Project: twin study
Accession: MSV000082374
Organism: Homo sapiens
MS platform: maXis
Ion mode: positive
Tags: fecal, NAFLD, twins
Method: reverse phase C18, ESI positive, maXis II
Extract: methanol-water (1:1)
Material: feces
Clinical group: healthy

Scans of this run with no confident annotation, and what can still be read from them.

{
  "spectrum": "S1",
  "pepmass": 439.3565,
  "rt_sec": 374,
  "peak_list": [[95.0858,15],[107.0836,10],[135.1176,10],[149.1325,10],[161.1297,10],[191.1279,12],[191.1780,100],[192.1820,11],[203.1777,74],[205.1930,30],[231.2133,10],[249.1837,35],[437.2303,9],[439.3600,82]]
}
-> By mass alone: 149.1325 C11H17+, 95.0858 C7H11+. No formula scored well. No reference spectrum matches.

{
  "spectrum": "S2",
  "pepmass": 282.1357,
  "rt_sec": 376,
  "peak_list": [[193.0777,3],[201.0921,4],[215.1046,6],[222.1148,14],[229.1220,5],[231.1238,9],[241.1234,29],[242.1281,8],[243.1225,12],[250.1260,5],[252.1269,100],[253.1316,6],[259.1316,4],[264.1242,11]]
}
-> Mass differences fit H2O to 264.1242, C2H4O2 to 222.1148. Ranked ion formulas (unconfirmed): C14H21ClN3O+ 0.38. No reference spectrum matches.

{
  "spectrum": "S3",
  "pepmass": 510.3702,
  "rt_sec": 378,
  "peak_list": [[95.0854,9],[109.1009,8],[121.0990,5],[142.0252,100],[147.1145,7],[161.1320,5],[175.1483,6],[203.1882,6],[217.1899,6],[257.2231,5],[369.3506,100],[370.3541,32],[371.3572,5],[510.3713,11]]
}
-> Mass differences fit C2H8NO4P to 369.3506. Fragments: 369.3506 C27H45+, 142.0252 C2H9NO4P+. Likely CC(C)CCCC(C)C1CCC2C3CC=C4CC(OP(=O)(O)OCCN)CCC4(C)C3CCC12C or a close isomer (C29H52NO4P, [M+H]+). Class: Steroids and steroid derivatives. (p = 0.74).
Candidates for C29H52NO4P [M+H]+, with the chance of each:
- CC(C)CCCC(C)C1CCC2C3CC=C4CC(OP(=O)(O)OCCN)CCC4(C)C3CCC12C 0.34
- not listed 0.66

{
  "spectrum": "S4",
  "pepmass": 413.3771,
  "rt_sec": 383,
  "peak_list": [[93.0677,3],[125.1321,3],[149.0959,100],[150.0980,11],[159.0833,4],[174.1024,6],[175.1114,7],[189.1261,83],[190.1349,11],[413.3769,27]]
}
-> Fragment formulas: 189.1261 C13H17O+, 175.1114 C12H15O+, 149.0959 C10H13O+. [M+H-H2O]+ of C29H50O2; a weak lead is alpha-Tocopherol, Cc1c(C)c2c(c(C)c1O)CCC(C)(CCCC(C)CCCC(C)CCCC(C)C)O2 or something close to it. Class: Prenol lipids. (p = 0.59).
Candidates, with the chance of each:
- alpha-Tocopherol, Cc1c(C)c2c(c(C)c1O)CCC(C)(CCCC(C)CCCC(C)CCCC(C)C)O2 as [M+H-H2O]+ 0.59
- 2,5,7,8-tetramethyl-2-(4,8,12-trimethyltridecyl)chromene, Cc1cc(C)c2c(c1C)OC(C)(CCCC(C)CCCC(C)CCCC(C)C)C=C2 as [M+H]+ (in silico) 0.04
- 2-hexadecyl-2,5,7,8-tetramethyl-3,4-dihydrochromen-6-ol, CCCCCCCCCCCCCCCCC1(C)CCc2c(C)c(O)c(C)c(C)c2O1 as [M+H-H2O]+ 0.03
- Cc1cc(C)c2c(c1C)OC(C)(CCCC(C)CCCC(C)CCCC(C)C)C(O)C2 as [M+H-H2O]+ 0.03
- Cc1c(C)c2c(c(C)c1O)CC(C)(CCCC(C)CCCC(C)CCCC(C)C)OC2 as [M+H-H2O]+ 0.03
- not listed 0.28

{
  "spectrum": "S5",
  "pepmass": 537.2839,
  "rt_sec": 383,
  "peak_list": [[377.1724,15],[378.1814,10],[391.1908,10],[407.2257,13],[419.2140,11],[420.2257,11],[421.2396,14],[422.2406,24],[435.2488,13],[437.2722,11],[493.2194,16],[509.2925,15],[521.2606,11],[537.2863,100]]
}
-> Best ion formula, uncertain: C33H37N4O3+. A better scan would help confirm this. (p = 0.73)

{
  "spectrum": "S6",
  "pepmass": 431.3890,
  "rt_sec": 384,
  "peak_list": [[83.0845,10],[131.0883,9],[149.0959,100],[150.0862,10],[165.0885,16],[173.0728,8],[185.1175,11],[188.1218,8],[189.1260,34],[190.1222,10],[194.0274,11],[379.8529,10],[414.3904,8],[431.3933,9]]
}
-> Fragments: 189.1260 C13H17O+, 149.0959 C10H13O+, 83.0845 C6H11+. Best ion formula, uncertain: C29H51O2+. (p = 0.55)

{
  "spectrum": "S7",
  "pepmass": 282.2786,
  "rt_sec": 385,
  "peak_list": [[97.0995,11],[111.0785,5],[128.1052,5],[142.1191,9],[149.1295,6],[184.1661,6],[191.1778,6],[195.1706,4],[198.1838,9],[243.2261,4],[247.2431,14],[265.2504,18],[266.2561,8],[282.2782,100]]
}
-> Mass differences fit NH3 to 265.2504. The ion is C18H36NO+. A better scan would help confirm this.

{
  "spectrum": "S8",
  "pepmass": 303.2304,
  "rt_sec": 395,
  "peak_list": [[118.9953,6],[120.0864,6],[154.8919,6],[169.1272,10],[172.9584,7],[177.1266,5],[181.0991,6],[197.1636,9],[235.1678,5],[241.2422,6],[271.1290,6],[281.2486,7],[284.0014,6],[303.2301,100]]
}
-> Mass differences fit C5H8 to 235.1678. Best ion formula, uncertain: C18H32NaO2+. A better scan would help confirm this.

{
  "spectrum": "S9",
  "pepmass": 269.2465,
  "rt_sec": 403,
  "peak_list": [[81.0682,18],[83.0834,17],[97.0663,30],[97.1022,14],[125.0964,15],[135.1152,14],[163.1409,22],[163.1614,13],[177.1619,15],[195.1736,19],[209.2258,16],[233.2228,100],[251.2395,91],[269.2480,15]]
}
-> Mass differences fit C2H4O2 to 209.2258. Assigned ions: 209.2258 C15H29+, 195.1736 C13H23O+, 125.0964 C8H13O+. Best ion formula, uncertain: C17H33O2+.

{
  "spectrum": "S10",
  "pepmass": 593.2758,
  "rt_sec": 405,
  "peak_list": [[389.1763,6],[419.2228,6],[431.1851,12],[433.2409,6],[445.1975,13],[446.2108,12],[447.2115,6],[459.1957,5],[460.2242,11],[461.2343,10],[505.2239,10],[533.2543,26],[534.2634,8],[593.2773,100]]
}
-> Mass differences fit C2H4O2 to 533.2543, C5H8O4 to 461.2343. Best ion formula, uncertain: C35H37N4O5+. A better scan would help confirm this. (p = 0.76)

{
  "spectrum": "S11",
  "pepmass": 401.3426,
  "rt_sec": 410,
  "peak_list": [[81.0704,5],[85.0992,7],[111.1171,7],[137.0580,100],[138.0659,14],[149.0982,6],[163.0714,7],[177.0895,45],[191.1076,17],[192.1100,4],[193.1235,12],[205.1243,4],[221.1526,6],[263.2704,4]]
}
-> Best ion formula, uncertain: C27H45O2+. A better scan would help confirm this. Some main peaks are unassigned, so the spectrum may be mixed.

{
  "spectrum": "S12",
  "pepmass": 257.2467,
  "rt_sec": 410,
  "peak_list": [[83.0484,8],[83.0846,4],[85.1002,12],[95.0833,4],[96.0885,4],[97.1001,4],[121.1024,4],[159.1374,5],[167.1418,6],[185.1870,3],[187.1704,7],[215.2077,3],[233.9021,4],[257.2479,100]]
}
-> By mass alone: 97.1001 C7H13+, 85.1002 C6H13+, 83.0846 C6H11+. No formula scored well. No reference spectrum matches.

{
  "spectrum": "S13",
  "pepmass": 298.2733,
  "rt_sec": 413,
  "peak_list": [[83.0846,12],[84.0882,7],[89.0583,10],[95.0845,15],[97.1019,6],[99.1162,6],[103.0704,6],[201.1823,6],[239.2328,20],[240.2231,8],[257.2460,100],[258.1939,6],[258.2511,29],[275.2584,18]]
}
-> The ion is C18H36NO2+. A better scan would help confirm this. (p = 0.95)

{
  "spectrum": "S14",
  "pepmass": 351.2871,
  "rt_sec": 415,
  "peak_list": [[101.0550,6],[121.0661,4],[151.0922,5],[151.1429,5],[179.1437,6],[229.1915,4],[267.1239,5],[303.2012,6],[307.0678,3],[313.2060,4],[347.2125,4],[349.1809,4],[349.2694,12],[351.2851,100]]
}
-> Best ion formula, uncertain: C20H40NaO3+. This ion alone may not settle the call.

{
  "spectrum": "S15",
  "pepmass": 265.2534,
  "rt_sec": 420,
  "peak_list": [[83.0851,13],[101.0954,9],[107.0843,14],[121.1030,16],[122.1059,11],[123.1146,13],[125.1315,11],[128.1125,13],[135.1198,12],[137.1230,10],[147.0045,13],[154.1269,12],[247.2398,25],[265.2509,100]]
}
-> Peaks explained: 247.2398 C18H31+, 125.1315 C9H17+, 107.0843 C8H11+, 101.0954 C6H13O+, 83.0851 C6H11+. Best ion formula, uncertain: C18H33O+. May be an in-source fragment.

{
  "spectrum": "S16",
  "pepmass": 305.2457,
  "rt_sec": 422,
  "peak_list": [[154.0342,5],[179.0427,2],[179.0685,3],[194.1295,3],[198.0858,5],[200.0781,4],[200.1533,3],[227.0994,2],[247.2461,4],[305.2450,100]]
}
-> Best ion formula, uncertain: C18H34NaO2+. A better scan would help confirm this.

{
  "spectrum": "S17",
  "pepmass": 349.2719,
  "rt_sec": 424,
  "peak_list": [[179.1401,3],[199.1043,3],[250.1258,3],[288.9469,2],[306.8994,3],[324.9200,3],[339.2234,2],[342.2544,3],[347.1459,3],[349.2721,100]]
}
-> Best ion formula, uncertain: C20H38NaO3+. This ion alone may not settle the call.

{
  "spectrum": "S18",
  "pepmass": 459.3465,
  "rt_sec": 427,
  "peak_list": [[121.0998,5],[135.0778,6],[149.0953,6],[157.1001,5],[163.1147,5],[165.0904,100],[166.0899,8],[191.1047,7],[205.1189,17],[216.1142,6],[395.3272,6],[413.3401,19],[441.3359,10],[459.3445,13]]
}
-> Mass differences fit CH2O2 to 413.3401. Main product ions: 441.3359 C29H45O3+, 413.3401 C28H45O2+, 165.0904 C10H13O2+. Likely formula C29H46O4 ([M+H]+, ion C29H47O4+). Class: Prenol lipids. (p = 0.77)

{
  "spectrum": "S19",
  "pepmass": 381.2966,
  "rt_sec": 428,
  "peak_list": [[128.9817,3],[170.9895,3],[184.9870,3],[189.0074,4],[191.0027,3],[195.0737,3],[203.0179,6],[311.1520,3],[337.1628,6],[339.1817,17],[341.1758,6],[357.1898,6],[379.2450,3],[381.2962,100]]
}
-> The ion is C21H42NaO4+. This ion alone may not settle the call.

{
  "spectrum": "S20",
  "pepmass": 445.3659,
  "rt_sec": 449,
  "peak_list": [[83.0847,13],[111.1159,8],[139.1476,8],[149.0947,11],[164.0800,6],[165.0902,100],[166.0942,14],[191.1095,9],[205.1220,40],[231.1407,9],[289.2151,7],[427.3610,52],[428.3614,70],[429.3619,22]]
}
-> Main product ions: 205.1220 C13H17O2+, 165.0902 C10H13O2+. Likely formula C29H48O3 ([M+H]+, ion C29H49O3+). Class: Prenol lipids. (p = 0.83).
Candidates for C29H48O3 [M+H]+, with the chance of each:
- Cc1c(C)c2c(c(C)c1O)CC(=O)C(C)(CCCC(C)CCCC(C)CCCC(C)C)O2 0.04
- Cc1c(C)c2c(c(C)c1O)CCC(C)(CCCC(C)CCCC(C)CCCC(C)C=O)O2 (in silico) 0.03
- Cc1c(C)c2c(c(C)c1O)CCC(C)(CCCC(C)CCCC(C)CCCC1(C)CO1)O2 (in silico) 0.03
- not listed 0.90

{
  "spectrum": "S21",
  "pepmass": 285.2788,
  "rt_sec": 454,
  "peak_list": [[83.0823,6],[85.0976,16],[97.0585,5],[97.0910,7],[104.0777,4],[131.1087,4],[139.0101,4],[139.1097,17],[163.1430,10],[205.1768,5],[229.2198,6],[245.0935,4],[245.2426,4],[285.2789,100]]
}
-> Best ion formula, uncertain: C18H37O2+.

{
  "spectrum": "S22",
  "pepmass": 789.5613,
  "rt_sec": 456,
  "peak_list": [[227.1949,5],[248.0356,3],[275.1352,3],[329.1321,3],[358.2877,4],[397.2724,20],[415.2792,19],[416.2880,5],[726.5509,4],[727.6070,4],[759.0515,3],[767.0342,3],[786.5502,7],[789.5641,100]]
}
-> Best ion formula, uncertain: C48H78NaO7+. A better scan would help confirm this.

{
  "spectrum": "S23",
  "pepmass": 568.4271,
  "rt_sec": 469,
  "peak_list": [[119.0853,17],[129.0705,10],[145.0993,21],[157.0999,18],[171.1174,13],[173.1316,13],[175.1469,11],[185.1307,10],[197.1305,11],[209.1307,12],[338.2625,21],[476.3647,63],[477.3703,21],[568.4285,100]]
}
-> By mass alone: 173.1316 C13H17+, 157.0999 C12H13+, 119.0853 C9H11+. No formula scored well. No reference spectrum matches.

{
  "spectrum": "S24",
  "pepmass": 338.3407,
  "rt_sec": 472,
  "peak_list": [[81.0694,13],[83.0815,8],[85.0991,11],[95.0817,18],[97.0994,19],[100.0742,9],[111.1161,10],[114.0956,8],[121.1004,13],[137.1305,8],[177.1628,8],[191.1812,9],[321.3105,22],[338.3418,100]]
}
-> The ion is C22H44NO+. A better scan would help confirm this.

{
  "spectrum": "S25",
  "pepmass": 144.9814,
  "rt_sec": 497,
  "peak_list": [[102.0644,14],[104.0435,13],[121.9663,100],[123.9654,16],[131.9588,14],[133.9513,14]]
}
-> Reads as inorganic or metal-containing ion. (p = 0.80)

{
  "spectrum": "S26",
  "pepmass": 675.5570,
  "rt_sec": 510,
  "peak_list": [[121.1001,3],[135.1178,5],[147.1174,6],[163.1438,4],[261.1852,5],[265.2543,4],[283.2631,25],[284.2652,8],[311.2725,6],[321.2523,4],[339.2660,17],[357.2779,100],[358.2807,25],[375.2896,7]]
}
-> Peaks explained: 357.2779 C24H37O2+, 339.2660 C24H35O+, 283.2631 C18H35O2+. Likely formula C42H74O6 ([M+H]+, ion C42H75O6+). Class: Steroids and steroid derivatives. (p = 0.88).
Candidates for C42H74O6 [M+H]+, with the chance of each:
- CCCCCCC(O)CCCCCCCCCCC(=O)OC1CCC2(C)C(CCC3C2CC(O)C2(C)C(C(C)CCC(=O)O)CCC32)C1 (in silico) 0.08
- CCCCCCC(O)CCCCCCCCCCC(=O)OC1CCC2(C)C(C1)CC(O)C1C2CCC2(C)C(C(C)CCC(=O)O)CCC12 (in silico) 0.06
- not listed 0.86

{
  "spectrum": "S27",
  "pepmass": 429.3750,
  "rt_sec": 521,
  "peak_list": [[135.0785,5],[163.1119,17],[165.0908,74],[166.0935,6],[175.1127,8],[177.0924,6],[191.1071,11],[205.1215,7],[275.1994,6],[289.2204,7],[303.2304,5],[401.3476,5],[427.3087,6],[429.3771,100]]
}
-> By mass alone: 163.1119 C11H15O+. Ranked ion formulas (unconfirmed): C29H49O2+ 0.37; C26H53O2S+ 0.09. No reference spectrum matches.

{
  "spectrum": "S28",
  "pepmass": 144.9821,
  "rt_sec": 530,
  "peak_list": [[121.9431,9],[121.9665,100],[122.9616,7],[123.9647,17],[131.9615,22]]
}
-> Reads as inorganic or metal-containing ion. (p = 0.80)

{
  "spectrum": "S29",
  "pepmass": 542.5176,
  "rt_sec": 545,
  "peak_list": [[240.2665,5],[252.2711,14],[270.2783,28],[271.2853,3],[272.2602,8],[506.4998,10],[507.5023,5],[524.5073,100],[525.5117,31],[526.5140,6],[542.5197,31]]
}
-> Mass differences fit H2O to 524.5073. The ion is C33H68NO4+. A better scan would help confirm this.
